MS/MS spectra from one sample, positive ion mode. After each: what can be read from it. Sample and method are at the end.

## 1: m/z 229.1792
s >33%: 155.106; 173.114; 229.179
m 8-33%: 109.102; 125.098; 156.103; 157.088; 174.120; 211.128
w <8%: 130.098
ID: Ion formula probably C13H25O3+. RT 5.7 min.

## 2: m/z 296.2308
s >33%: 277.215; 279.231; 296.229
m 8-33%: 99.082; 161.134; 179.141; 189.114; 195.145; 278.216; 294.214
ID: Ion formula probably C18H31O3+. The selected precursor is its M+1 isotope peak. RT 5.9 min.

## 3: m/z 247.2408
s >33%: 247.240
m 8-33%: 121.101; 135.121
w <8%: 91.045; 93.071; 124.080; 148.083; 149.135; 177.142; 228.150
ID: Ion formula probably C18H31+. RT 6.5 min.

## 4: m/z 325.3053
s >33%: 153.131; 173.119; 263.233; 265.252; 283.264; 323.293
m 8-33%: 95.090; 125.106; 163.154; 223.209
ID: No formula scored well. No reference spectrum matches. RT 7.9 min.

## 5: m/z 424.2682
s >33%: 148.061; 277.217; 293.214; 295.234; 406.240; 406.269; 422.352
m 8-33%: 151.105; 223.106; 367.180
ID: Ion formula probably C23H38NO6+. RT 5.3 min.

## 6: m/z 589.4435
s >33%: 161.132 [C12H17+]; 277.214 [C18H29O2+]; 279.225; 295.228 [C18H31O3+]; 335.219 [C20H31O4+]; 587.429; 589.444 [C36H61O6+ (precursor)]
m 8-33%: 194.116; 291.192 [C18H27O3+]; 336.226
ID: Ion formula probably C36H61O6+. Estimated probability 0.54. RT 8.0 min.

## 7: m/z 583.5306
s >33%: 283.264 [C18H35O2+]
m 8-33%: 191.178 [C14H23+]; 247.243 [C18H31+]; 265.209; 265.255 [C18H33O+]; 266.251; 284.264; 299.247; 547.486
w <8%: 153.130
ID: Ion formula probably C36H71O5+. Another ion of the same compound would help confirm this. Estimated probability 0.51. RT 9.5 min.

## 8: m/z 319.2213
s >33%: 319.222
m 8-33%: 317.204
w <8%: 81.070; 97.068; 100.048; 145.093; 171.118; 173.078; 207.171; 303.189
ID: Composition C18H32NaO3+; not identified further. Another ion of the same compound would help confirm this. RT 7.0 min.

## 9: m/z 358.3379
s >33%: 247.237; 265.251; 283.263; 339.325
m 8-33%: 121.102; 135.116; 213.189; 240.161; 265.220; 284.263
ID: Small ions: 121.102 C9H13+. No formula scored well. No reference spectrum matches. RT 8.2 min.

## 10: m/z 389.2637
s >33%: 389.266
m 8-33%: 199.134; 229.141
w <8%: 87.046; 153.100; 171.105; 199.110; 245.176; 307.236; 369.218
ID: Small ions: 87.046 C4H7O2+. No formula scored well. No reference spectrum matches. RT 7.3 min.

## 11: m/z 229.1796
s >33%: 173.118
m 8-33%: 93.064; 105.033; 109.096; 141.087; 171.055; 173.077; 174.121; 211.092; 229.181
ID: Ion formula probably C13H25O3+. This spectrum alone may not be enough to confirm it. RT 7.9 min.

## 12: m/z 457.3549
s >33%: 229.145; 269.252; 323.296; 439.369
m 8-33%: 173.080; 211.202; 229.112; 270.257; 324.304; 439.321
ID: No formula scored well. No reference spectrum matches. RT 8.0 min.

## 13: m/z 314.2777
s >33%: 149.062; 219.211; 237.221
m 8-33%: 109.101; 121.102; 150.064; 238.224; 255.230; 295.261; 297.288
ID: Tentative formulas, best first: C17H36N3O2+, score 0.09. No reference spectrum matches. RT 7.4 min.

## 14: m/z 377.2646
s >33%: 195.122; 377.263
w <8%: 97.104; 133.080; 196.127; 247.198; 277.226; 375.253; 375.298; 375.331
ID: No formula scored well. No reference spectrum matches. RT 6.9 min.

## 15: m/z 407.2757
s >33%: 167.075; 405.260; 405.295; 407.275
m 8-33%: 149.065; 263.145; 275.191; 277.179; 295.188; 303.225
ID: Ion formula probably C22H40NaO5+. Another ion of the same compound would help confirm this. RT 7.1 min.

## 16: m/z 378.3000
s >33%: 360.289 [C23H38NO2+ (H2O lost)]; 378.298 [C23H40NO3+ (precursor)]
m 8-33%: 125.089; 208.207 [C14H26N+]; 234.188 [C15H24NO+]; 361.288
w <8%: 97.099; 189.106; 209.196; 332.289
ID: Ion formula probably C23H40NO3+. Estimated probability 0.81. RT 7.2 min.

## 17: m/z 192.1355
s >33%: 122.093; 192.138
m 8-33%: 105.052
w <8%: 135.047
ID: Composition C12H18NO+; not identified further. This scan alone may not settle the call. RT 9.6 min.

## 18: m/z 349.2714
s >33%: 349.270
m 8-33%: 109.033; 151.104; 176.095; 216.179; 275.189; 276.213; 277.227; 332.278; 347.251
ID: No formula scored well. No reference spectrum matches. RT 7.4 min.

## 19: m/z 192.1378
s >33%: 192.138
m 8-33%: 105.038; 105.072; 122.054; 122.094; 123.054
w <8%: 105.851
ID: Ion formula probably C12H18NO+. RT 8.5 min.

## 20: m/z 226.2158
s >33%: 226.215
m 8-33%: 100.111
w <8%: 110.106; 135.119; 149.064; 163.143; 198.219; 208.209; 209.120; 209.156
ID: Ion formula probably C14H28NO+. RT 6.4 min.

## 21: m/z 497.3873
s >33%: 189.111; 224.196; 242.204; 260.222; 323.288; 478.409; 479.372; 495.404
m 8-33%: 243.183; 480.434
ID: No formula scored well. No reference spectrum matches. RT 8.4 min.

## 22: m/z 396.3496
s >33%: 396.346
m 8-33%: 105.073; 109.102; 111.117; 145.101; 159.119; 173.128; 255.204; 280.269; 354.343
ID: Neutral losses: C2H2O to 354.343. Small ions: 111.117 C8H15+, 109.102 C8H13+. No formula scored well. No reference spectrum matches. RT 8.4 min.

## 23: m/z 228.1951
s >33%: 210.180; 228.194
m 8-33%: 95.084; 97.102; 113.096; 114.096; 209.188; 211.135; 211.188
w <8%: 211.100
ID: Ion formula probably C13H26NO2+. RT 5.4 min.

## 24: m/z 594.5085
s >33%: 189.106; 195.139 [C12H19O2+]; 277.220; 295.226 [C18H31O3+]; 297.247; 591.496
m 8-33%: 175.129; 224.206; 265.240; 296.220 [C17H30NO3+]
ID: Ion formula probably C36H68NO5+. Estimated probability 0.81. RT 9.4 min.

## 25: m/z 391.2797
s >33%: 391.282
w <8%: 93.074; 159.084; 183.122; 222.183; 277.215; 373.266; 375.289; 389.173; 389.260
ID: Ion formula probably C22H40NaO4+. Another ion of the same compound would help confirm this. RT 6.9 min.

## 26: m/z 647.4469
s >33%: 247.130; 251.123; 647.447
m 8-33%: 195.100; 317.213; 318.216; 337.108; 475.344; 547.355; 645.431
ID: Tentative formulas, best first: C36H64NaO8+, score 0.09. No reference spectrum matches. RT 7.0 min.

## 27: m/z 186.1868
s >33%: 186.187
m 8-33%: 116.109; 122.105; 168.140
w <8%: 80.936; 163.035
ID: Composition C11H24NO+; not identified further. This scan alone may not settle the call. RT 8.5 min.

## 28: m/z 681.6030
s >33%: 265.254 [C18H33O+]; 341.304 [C21H41O3+]
m 8-33%: 247.240 [C18H31+]; 248.235; 266.256; 323.295 [C21H39O2+]; 337.097; 342.306; 365.130; 679.462
ID: Ion formula probably C42H81O6+. Estimated probability 0.78. RT 8.0 min.

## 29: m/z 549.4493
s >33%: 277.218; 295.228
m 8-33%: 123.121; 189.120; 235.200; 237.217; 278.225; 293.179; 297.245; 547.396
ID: No formula scored well. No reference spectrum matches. RT 8.0 min.

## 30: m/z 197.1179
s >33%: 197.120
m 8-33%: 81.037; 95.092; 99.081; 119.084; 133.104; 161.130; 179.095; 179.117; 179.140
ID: Neutral losses: CH2O2 + H2O to 133.104. No formula scored well. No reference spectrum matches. RT 5.5 min.

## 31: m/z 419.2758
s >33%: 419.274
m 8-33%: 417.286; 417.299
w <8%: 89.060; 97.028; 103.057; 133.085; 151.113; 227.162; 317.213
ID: Ion formula probably C23H40NaO5+. Another ion of the same compound would help confirm this. RT 7.0 min.

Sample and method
Organism: Homo sapiens
Acquired on: maXis
Study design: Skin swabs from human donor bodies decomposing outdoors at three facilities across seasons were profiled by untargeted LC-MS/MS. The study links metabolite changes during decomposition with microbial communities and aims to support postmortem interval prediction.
Clinical group: deceased
Treatment: decomposition of donor body outdoors
Extract: 80% methanol
Method: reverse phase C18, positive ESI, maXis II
Material: skin swab
Dataset: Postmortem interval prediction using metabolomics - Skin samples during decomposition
